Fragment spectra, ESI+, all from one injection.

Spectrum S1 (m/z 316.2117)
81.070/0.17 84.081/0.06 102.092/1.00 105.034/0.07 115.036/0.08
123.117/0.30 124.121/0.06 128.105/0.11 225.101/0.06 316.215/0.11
Ion C16H30NO5+, likely [M+H]+ of C16H29NO5; structure open. A better scan would help confirm this. Retention 3.0 min.
Peak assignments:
  81.070: C6H9+
  84.081: C5H10N+
  102.092: C5H12NO+
  105.034: C7H5O+
  123.117: C9H15+ (C7H15NO5 lost)
  316.215: precursor
Ranked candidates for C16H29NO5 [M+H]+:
  COC(=O)CCC(=O)OCCN1C(C)(C)CC(O)CC1(C)C, p=0.17
  COC(=O)CCC(=O)OC1CC(C)(C)N(CCO)C(C)(C)C1 (in silico), p=0.04
  none of these, p=0.79

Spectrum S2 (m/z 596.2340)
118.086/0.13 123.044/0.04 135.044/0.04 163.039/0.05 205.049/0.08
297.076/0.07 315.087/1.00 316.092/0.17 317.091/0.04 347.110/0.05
Best ion formula, uncertain: C28H38NO13+. Retention 3.1 min.
Peak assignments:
  118.086: C5H12NO2+
  123.044: C7H7O2+
  163.039: C9H7O3+
  205.049: C11H9O4+
  297.076: C17H13O5+
  315.087: C17H15O6+

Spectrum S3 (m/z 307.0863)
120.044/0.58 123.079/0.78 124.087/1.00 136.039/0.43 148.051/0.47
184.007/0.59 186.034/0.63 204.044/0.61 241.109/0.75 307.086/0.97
Likely Cc1cc(C)nc(NS(=O)(=O)c2ccc(NC=O)cc2)n1 (C13H14N4O3S, [M+H]+). Likely class: Benzene and substituted derivatives. Retention 3.3 min.
Peak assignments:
  120.044: C7H6NO+ from *c1ccc(NC=O)cc1
  123.079: C6H9N3+•
  124.087: C6H10N3+ from *Nc1nc(C)cc(C)n1
  136.039: C7H6NO2+ (C6H9N3OS lost)
  148.051: C7H6N3O+ (C6H9NO2S lost)
  184.007: C7H6NO3S+ from *S(=O)(=O)c1ccc(NC=O)cc1
  186.034: C6H8N3O2S+ from *S(=O)(=O)Nc1nc(C)cc(C)n1
  204.044: C6H10N3O3S+ (C7H5N lost)
  241.109: C13H13N4O+ (H2O2S lost)
  307.086: precursor
Ranked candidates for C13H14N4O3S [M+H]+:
  Cc1cc(C)nc(NS(=O)(=O)c2ccc(NC=O)cc2)n1, p=0.72
  none of these, p=0.28

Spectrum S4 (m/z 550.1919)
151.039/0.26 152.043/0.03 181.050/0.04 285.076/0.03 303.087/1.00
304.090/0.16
Best ion formula, uncertain: C26H32NO12+. This ion alone may not settle the call. Retention 3.0 min.
Peak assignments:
  151.039: C8H7O3+
  181.050: C9H9O4+
  303.087: C16H15O6+

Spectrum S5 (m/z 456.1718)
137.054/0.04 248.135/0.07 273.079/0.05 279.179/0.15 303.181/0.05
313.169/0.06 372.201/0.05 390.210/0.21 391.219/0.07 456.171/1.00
Ion C17H31N5NaO4S2+, likely [M+Na]+ of C17H31N5O4S2; structure open. This ion alone may not settle the call. Retention 0.5 min.
Peak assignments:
  248.135: C8H18N5O4+
  279.179: C12H24N4NaO2+ (C5H7NO2S2 lost)
  313.169: C14H25N4O2S+ (C3H6NNaO2S lost)
  390.210: C17H29N5NaO4+ (H2S2 lost)
  391.219: C17H30N5NaO4+•
  456.171: precursor

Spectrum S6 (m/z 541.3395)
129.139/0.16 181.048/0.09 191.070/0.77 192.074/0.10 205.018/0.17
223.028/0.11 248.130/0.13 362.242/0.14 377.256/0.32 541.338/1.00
Best ion formula, uncertain: C30H45N4O5+. Retention 3.5 min.
Peak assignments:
  129.139: C7H17N2+
  181.048: C7H7N3O3+•
  191.070: C11H11O3+
  377.256: C20H33N4O3+ (C10H12O2 lost)
  541.338: precursor

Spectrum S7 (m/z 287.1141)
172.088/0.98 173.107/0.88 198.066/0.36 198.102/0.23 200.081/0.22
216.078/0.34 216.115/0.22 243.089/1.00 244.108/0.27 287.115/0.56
Composition C14H15N4O3+; not identified further. Likely class: Pteridines and derivatives. Retention 3.6 min.
Peak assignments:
  172.088: C12H12O+•
  173.107: C11H13N2+ (C3H2N2O3 lost)
  198.066: C11H8N3O+ (C3H7NO2 lost)
  198.102: C12H12N3+ (C2H3NO3 lost)
  200.081: C11H10N3O+ (C3H5NO2 lost)
  244.108: C13H14N3O2+ (HNCO lost)
  287.115: precursor

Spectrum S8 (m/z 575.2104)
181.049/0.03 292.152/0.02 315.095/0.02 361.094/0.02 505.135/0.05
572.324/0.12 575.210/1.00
Best ion formula, uncertain: C27H36NaO12+. Retention 3.9 min.

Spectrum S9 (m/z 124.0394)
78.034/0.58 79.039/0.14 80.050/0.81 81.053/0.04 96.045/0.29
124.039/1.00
Likely nicotinic acid, O=C(O)c1cccnc1 (C6H5NO2, [M+H]+). Retention 0.3 min.
Peak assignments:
  78.034: C5H4N+ (CH2O2 lost)
  80.050: C5H6N+ (CO2 lost)
  96.045: C5H6NO+ (CO lost)
  124.039: precursor
Ranked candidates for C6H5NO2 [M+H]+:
  nicotinic acid, O=C(O)c1cccnc1, p=0.89
  none of these, p=0.11

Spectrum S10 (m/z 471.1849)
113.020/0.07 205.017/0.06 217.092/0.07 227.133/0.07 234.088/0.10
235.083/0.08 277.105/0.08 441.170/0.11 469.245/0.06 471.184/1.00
Composition C20H32NaO11+; not identified further. A better scan would help confirm this. Retention 3.5 min.

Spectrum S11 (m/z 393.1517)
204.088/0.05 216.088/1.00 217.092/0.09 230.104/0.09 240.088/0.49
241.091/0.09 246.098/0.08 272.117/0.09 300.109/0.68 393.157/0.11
[M+H]+ of C16H20N6O6; best candidate, uncertain: COC(=O)NC(C(=O)OC)C(O)Cc1c(C)nc2n(C)c3nc[nH]c3c(=O)n12. Retention 3.4 min.
Peak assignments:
  204.088: C9H10N5O+ (C7H11NO5 lost)
  216.088: C10H10N5O+ (C6H11NO5 lost)
  230.104: C11H12N5O+ (C5H9NO5 lost)
  240.088: C12H10N5O+ (C4H11NO5 lost)
  246.098: C11H12N5O2+ (C5H9NO4 lost)
  300.109: C14H14N5O3+ (C2H7NO3 lost)
Ranked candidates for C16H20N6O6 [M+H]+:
  COC(=O)NC(C(=O)OC)C(O)Cc1c(C)nc2n(C)c3nc[nH]c3c(=O)n12, p=0.65
  COC(=O)NC(CC(O)c1c(C)nc2n(C)c3nc[nH]c3c(=O)n12)C(=O)OC (in silico), p=0.03
  none of these, p=0.32

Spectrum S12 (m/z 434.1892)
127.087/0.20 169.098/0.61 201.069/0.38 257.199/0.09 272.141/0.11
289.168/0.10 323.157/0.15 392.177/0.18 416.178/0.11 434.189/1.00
Ion C17H32N5O4S2+, likely [M+H]+ of C17H31N5O4S2; structure open. A better scan would help confirm this. Retention 0.5 min.
Peak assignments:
  127.087: C6H11N2O+
  169.098: C8H13N2O2+
  289.168: C12H25N4O2S+ (C5H7NO2S lost)
  323.157: C12H27N4O2S2+ (C5H5NO2 lost)
  416.178: C17H30N5O3S2+ (H2O lost)
  434.189: precursor

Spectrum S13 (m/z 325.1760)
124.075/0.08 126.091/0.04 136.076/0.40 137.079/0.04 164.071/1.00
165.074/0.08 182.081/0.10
Best ion formula, uncertain: C16H25N2O5+. This spectrum alone may not be enough to confirm it. Retention 3.7 min.
Peak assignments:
  124.075: C7H10NO+
  126.091: C7H12NO+ (C9H13NO4 lost)
  136.076: C8H10NO+ (C8H15NO4 lost)
  164.071: C9H10NO2+ (C7H15NO3 lost)
  182.081: C9H12NO3+ (C7H13NO2 lost)

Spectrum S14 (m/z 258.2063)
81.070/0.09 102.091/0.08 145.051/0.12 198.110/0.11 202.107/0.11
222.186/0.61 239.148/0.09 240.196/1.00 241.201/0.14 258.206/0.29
Best ion formula, uncertain: C14H28NO3+. A better scan would help confirm this. Retention 3.6 min.
Peak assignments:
  81.070: C6H9+ (C8H19NO3 lost)
  102.091: C5H12NO+ (C9H16O2 lost)
  222.186: C14H24NO+ (2 H2O lost)
  240.196: C14H26NO2+ (H2O lost)
  258.206: precursor

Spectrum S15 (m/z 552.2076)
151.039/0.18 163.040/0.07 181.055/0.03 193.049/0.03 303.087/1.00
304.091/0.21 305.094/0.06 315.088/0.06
Best ion formula, uncertain: C26H34NO12+. Retention 3.1 min.
Peak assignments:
  151.039: C8H7O3+
  303.087: C16H15O6+

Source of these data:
Organism or sample type: Homo sapiens
Instrument: maXis
Preparation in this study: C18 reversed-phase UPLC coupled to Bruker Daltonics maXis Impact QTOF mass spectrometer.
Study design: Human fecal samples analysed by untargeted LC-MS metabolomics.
Material: feces
Method: C18 reversed-phase UPLC, Bruker maXis Impact QTOF
Study: ONR - Human- QTOF
